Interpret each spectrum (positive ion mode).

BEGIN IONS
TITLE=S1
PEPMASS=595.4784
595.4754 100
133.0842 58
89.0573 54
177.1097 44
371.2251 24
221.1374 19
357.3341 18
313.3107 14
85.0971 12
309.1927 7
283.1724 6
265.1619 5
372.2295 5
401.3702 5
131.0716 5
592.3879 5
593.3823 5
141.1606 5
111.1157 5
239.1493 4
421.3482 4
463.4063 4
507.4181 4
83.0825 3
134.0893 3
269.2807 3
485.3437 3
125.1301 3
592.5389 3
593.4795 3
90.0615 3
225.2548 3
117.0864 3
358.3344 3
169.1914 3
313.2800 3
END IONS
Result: Ion formula probably C32H67O9+. A better scan would help confirm this. RT 7.7 min.

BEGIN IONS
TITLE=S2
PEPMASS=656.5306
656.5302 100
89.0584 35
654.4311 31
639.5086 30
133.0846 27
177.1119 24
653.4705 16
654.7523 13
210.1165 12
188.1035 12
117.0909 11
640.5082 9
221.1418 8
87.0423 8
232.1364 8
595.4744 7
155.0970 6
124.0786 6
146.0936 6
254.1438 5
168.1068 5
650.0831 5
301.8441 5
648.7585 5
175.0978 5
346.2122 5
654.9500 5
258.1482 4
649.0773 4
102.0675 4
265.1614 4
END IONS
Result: Composition C34H74NO10+; not identified further. A better scan would help confirm this. RT 7.7 min.

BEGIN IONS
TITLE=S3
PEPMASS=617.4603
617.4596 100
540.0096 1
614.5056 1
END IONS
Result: Ion formula probably C32H66NaO9+. Another ion of the same compound would help confirm this. RT 7.7 min.
